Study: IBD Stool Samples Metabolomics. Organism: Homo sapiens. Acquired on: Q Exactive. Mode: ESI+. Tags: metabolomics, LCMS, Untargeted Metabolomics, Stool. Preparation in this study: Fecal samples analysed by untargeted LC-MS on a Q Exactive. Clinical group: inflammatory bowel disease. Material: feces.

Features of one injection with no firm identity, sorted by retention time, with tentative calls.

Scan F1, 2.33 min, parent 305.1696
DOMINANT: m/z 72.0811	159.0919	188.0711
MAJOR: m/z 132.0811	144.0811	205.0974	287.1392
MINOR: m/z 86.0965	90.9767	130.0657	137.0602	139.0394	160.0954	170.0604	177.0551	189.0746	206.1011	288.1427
Ion formula probably C16H22N3O3+. What was isolated is the M+1 isotope of that ion. Confidence 0.55.

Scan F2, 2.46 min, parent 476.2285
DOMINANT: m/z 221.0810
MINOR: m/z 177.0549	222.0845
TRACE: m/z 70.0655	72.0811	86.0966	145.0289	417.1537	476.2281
Ion formula probably C25H34NO8+. Confidence 0.62.
Assigned peaks: m/z 70.0655 C4H8N+; m/z 86.0966 C5H12N+; m/z 177.0549 C10H9O3+; m/z 221.0810 C12H13O4+; m/z 476.2281 precursor

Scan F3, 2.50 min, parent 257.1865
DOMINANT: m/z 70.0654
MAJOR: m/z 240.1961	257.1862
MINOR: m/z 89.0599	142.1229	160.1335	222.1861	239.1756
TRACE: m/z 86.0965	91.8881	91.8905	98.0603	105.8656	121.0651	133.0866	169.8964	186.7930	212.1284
Ion formula probably C13H25N2O3+. Class: Carboxylic acids and derivatives. Confidence 0.78.
Candidates for C13H24N2O3 [M+H]+, with the chance of each: 0.14 CC(C)CC(CNC(=O)C1CCCN1)CC(=O)O; 0.86 something else
Assigned peaks: m/z 70.0654 C4H8N+ loss of C9H17NO3; m/z 86.0965 C5H12N+ loss of C8H13NO3; m/z 98.0603 C5H8NO+ loss of C8H17NO2; m/z 121.0651 C8H9O+ loss of C5H16N2O2; m/z 142.1229 C8H16NO+ loss of C5H9NO2; m/z 160.1335 C8H18NO2+ loss of C5H7NO; m/z 212.1284 C11H18NO3+ loss of C2H7N; m/z 239.1756 C13H23N2O2+ loss of H2O; m/z 257.1862 precursor

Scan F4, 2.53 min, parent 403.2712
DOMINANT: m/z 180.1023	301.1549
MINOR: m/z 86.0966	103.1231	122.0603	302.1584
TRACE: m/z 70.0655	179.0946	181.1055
Small ions: 122.0603 C7H8NO+, 103.1231 C5H15N2+, 86.0966 C5H12N+. Formula candidates: C22H35N4O3+ (score 0.49, explains 81%). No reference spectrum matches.

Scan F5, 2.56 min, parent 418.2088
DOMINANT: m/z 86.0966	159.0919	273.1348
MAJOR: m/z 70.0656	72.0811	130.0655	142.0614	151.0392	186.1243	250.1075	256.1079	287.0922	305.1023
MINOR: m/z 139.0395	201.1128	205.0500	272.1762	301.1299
C20H28N5O5+; most likely C20H27N5O5 as [M+H]+. No structure assigned. Confidence 0.80.
Candidates for C20H27N5O5 [M+H]+, with the chance of each: 0.20 CC(C)C(NC(=O)C(Cc1c[nH]c2ccccc12)NC(=O)C(N)CC(N)=O)C(=O)O; 0.08 CC(C)C(NC(=O)C(CC(N)=O)NC(=O)C(N)Cc1c[nH]c2ccccc12)C(=O)O; 0.72 something else
Assigned peaks: m/z 70.0656 C4H8N+; m/z 72.0811 C4H10N+; m/z 86.0966 C5H12N+; m/z 130.0655 C9H8N+; m/z 139.0395 C7H7O3+; m/z 142.0614 C5H8N3O2+; m/z 151.0392 C8H7O3+; m/z 159.0919 C10H11N2+; m/z 186.1243 C8H16N3O2+; m/z 201.1128 C10H17O4+; m/z 205.0500 C11H9O4+; m/z 250.1075 C13H16NO4+ loss of C7H12N4O; m/z 256.1079 C14H14N3O2+ loss of C6H14N2O3; m/z 272.1762 C16H22N3O+ loss of C4H6N2O4; m/z 273.1348 C14H17N4O2+ loss of C6H11NO3; m/z 287.0922 C16H15O5+ loss of C4H13N5; m/z 301.1299 C15H17N4O3+ loss of C5H11NO2

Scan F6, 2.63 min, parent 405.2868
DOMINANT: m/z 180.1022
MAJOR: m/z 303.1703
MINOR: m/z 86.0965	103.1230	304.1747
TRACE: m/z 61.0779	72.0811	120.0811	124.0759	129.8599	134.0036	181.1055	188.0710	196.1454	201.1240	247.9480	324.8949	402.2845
Formula candidates: C22H37N4O3+ (score 0.66, explains 69%). If right, neutral C22H36N4O3, [M+H]+. Assuming C22H37N4O3+: assigned ions: 303.1703 C17H23N2O3+, 201.1240 C9H17N2O3+, 188.0710 C11H10NO2+, 180.1022 C10H14NO2+, 124.0759 C7H10NO+, 120.0811 C8H10N+, 103.1230 C5H15N2+, 86.0965 C5H12N+, 72.0811 C4H10N+. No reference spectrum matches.

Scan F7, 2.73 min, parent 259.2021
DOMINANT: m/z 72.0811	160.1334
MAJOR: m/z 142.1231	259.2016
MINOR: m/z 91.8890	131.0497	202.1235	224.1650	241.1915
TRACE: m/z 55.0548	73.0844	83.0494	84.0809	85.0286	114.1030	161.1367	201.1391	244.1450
C13H27N2O3+; most likely C13H26N2O3 as [M+H]+. No structure assigned. Class: Carboxylic acids and derivatives. Confidence 0.85.
Assigned peaks: m/z 55.0548 C4H7+; m/z 72.0811 C4H10N+ loss of C9H17NO3; m/z 83.0494 C5H7O+ loss of C8H20N2O2; m/z 84.0809 C5H10N+ loss of C8H17NO3; m/z 85.0286 C4H5O2+ loss of C9H22N2O; m/z 131.0497 C9H7O+ loss of C4H20N2O2; m/z 142.1231 C8H16NO+ loss of C5H11NO2; m/z 160.1334 C8H18NO2+ loss of C5H9NO; m/z 224.1650 C13H22NO2+ loss of H2O + NH3; m/z 241.1915 C13H25N2O2+ loss of H2O; m/z 259.2016 precursor

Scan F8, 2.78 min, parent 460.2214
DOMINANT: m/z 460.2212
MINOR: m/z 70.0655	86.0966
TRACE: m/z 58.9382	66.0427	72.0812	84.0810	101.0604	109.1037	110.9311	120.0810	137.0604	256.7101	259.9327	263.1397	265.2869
[M+Na]+ of C25H31N3O4; a weak lead is Dicoumaroyl Spermidine, O=C(C=Cc1ccc(O)cc1)NCCCCNCCCNC(=O)C=Cc1ccc(O)cc1 or something close to it. This ion alone may not settle the call. Confidence 0.60.
Assigned peaks: m/z 70.0655 C4H8N+; m/z 72.0812 C4H10N+; m/z 84.0810 C5H10N+; m/z 86.0966 C5H12N+; m/z 101.0604 C5H9O2+; m/z 120.0810 C8H10N+; m/z 137.0604 C8H9O2+; m/z 263.1397 C14H19N2O3+ loss of C11H12NNaO; m/z 460.2212 precursor

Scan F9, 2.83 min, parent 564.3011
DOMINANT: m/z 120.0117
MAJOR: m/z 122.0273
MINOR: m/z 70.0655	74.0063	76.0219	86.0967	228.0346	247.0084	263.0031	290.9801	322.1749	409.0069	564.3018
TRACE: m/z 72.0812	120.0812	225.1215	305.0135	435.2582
Ion formula probably C27H42N5O8+. A better scan would help confirm this. Much of the strong signal is not assigned to this ion.

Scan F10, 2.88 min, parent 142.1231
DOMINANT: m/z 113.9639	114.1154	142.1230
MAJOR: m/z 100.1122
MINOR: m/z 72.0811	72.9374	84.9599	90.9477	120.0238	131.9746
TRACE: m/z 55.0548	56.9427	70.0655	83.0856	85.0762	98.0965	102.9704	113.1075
Ion formula probably C8H16NO+. The call may need more than this one scan. Much of the strong signal is not assigned to this ion.

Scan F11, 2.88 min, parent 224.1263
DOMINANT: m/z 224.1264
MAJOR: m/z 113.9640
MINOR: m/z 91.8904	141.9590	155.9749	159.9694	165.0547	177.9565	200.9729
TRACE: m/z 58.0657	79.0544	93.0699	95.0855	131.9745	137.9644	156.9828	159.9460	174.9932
Reads as inorganic or metal-containing ion. Confidence 0.80.

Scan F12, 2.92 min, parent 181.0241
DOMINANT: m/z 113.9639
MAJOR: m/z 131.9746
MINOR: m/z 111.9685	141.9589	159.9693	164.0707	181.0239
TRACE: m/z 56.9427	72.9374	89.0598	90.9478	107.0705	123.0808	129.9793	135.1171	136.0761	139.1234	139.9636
Reads as inorganic or metal-containing ion. Confidence 0.80.

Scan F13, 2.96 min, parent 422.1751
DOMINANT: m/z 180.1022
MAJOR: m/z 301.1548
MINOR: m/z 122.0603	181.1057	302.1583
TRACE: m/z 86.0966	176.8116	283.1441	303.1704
Ion formula probably C20H28N3O5S+. Confidence 0.62.
Assigned peaks: m/z 122.0603 C7H8NO+; m/z 180.1022 C10H14NO2+; m/z 301.1548 C17H21N2O3+ loss of C3H7NO2S

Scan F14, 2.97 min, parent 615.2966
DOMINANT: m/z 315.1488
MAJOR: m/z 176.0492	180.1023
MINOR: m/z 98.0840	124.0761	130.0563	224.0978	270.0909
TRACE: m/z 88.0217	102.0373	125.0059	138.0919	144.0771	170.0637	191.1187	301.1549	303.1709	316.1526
Small ions: 144.0771 C5H10N3O2+, 138.0919 C8H12NO+, 124.0761 C7H10NO+. No formula scored well. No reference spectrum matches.

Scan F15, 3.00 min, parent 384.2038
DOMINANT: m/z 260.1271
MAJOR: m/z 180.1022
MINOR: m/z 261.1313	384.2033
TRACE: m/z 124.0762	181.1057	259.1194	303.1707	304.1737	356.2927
Small ions: 124.0762 C7H10NO+. Formula candidates: C20H34NO2S2+ (score 0.31, explains 65%). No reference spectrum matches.

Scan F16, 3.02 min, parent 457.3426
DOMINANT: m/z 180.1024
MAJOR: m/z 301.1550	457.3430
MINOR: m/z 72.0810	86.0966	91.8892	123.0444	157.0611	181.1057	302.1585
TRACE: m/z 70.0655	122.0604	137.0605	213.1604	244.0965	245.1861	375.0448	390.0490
Ion formula probably C28H45N2O3+. Confidence 0.76.
Assigned peaks: m/z 70.0655 C4H8N+; m/z 72.0810 C4H10N+; m/z 86.0966 C5H12N+; m/z 122.0604 C7H8NO+; m/z 123.0444 C7H7O2+; m/z 137.0605 C8H9O2+; m/z 157.0611 C6H9N2O3+; m/z 180.1024 C10H14NO2+; m/z 213.1604 C11H21N2O2+; m/z 244.0965 C14H14NO3+; m/z 245.1861 C12H25N2O3+; m/z 301.1550 C17H21N2O3+ loss of C11H24; m/z 457.3430 precursor

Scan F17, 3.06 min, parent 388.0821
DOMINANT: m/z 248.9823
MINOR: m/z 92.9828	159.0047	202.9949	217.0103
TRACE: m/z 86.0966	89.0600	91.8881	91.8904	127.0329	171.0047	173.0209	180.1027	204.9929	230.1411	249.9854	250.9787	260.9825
Ion formula probably C22H14NO6+. This ion alone may not settle the call.

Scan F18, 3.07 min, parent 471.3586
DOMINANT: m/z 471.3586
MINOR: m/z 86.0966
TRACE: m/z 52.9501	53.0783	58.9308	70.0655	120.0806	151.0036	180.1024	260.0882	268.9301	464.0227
Ion formula probably C29H47N2O3+. Confidence 0.89.
Assigned peaks: m/z 70.0655 C4H8N+; m/z 86.0966 C5H12N+; m/z 120.0806 C8H10N+; m/z 180.1024 C10H14NO2+; m/z 471.3586 precursor

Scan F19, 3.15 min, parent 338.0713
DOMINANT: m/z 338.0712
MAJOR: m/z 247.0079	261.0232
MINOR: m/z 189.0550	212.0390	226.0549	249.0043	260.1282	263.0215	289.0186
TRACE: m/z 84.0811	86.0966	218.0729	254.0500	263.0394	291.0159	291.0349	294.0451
Ion formula probably C17H18Cl2NO2+. Confidence 0.80.
Candidates for C17H17Cl2NO2 [M+H]+, with the chance of each: 0.28 COC(=O)CC(C)(N)c1cccc(-c2cccc(Cl)c2)c1Cl; 0.72 something else
Assigned peaks: m/z 84.0811 C5H10N+; m/z 86.0966 C5H12N+; m/z 212.0390 C14H9Cl+•; m/z 218.0729 C13H13ClN+ loss of C4H5ClO2; m/z 226.0549 C15H11Cl+•; m/z 247.0079 C14H9Cl2+ loss of C3H9NO2; m/z 254.0500 C13H14Cl2N+ loss of C4H4O2; m/z 261.0232 C15H11Cl2+ loss of C2H7NO2; m/z 263.0394 C15H13Cl2+ loss of C2H5NO2; m/z 289.0186 C16H11Cl2O+ loss of CH7NO; m/z 291.0349 C16H13Cl2O+ loss of CH5NO; m/z 294.0451 C15H14Cl2NO+ loss of C2H4O; m/z 338.0712 precursor

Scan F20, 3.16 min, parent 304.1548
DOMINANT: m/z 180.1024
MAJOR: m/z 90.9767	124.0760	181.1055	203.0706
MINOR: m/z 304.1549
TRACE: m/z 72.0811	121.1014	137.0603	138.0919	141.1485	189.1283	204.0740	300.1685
C17H22NO4+; most likely C17H21NO4 as [M+H]+. No structure assigned. Confidence 0.82.
Assigned peaks: m/z 72.0811 C4H10N+; m/z 121.1014 C9H13+ loss of C8H9NO4; m/z 124.0760 C7H10NO+ loss of C10H12O3; m/z 137.0603 C8H9O2+ loss of C9H13NO2; m/z 138.0919 C8H12NO+ loss of C9H10O3; m/z 180.1024 C10H14NO2+ loss of C7H8O2; m/z 189.1283 C13H17O+ loss of C4H5NO3; m/z 203.0706 C12H11O3+ loss of C5H11NO; m/z 304.1549 precursor

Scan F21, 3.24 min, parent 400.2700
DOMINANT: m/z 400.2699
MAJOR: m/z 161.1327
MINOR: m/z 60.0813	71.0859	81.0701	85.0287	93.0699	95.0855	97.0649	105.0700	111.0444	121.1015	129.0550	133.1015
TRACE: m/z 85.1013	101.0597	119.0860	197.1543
Ion formula probably C21H38NO6+. Confidence 0.76.
Assigned peaks: m/z 60.0813 C3H10N+; m/z 71.0859 C5H11+; m/z 81.0701 C6H9+; m/z 85.0287 C4H5O2+; m/z 85.1013 C6H13+; m/z 93.0699 C7H9+; m/z 95.0855 C7H11+; m/z 97.0649 C6H9O+; m/z 101.0597 C5H9O2+; m/z 105.0700 C8H9+; m/z 111.0444 C6H7O2+; m/z 119.0860 C9H11+; m/z 121.1015 C9H13+; m/z 129.0550 C6H9O3+; m/z 133.1015 C10H13+; m/z 161.1327 C12H17+; m/z 197.1543 C12H21O2+; m/z 400.2699 precursor

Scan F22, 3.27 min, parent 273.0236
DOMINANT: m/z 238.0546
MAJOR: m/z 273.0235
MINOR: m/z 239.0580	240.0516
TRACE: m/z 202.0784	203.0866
Ion formula probably C16H11Cl2+. Confidence 0.66.
Assigned peaks: m/z 238.0546 C16H11Cl+•; m/z 273.0235 precursor

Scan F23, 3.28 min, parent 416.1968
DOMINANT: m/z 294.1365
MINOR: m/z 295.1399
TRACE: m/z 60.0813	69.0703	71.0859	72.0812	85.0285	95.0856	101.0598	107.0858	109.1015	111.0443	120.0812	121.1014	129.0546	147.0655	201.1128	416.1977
Small ions: 147.0655 C6H11O4+, 129.0546 C6H9O3+, 85.0285 C4H5O2+. Formula candidates: C25H26N3O3+ (score 0.21, explains 84%). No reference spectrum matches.

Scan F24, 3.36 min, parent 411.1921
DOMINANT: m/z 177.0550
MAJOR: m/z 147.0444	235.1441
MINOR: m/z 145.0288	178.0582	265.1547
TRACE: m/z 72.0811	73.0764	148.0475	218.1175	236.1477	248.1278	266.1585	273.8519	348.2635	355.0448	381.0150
Likely COc1cc(C=CC(=O)NCCCCNC(=O)C=Cc2ccc(O)cc2)ccc1O (C23H26N2O5, [M+H]+). Class: Cinnamic acids and derivatives. Confidence 0.71.
Candidates for C23H26N2O5 [M+H]+, with the chance of each: 0.71 COc1cc(C=CC(=O)NCCCCNC(=O)C=Cc2ccc(O)cc2)ccc1O; 0.04 Coumaroyl feruloylputrescine, COc1cc(C=CC(=O)N(CCCCN)C(=O)C=Cc2ccc(O)cc2)ccc1O; 0.25 something else
Assigned peaks: m/z 145.0288 C9H5O2+; m/z 147.0444 C9H7O2+ coumaroyl acylium; m/z 177.0550 C10H9O3+ feruloyl acylium; m/z 218.1175 C13H16NO2+ loss of C10H11NO3; m/z 235.1441 C13H19N2O2+ loss of C10H8O3; m/z 265.1547 C14H21N2O3+ loss of C9H6O2

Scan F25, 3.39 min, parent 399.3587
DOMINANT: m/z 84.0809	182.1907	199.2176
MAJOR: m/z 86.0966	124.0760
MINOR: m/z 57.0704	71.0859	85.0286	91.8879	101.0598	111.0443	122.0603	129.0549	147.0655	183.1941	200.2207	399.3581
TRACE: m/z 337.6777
Formula candidates: C23H47N2O3+ (score 0.73, explains 82%). If right, neutral C23H46N2O3, [M+H]+. Assuming C23H47N2O3+: fragment formulas: 199.2176 C12H27N2+, 182.1907 C12H24N+, 129.0549 C6H9O3+, 124.0760 C7H10NO+, 122.0603 C7H8NO+, 111.0443 C6H7O2+, 101.0598 C5H9O2+, 86.0966 C5H12N+, 85.0286 C4H5O2+, 84.0809 C5H10N+, 71.0859 C5H11+, 57.0704 C4H9+. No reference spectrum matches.
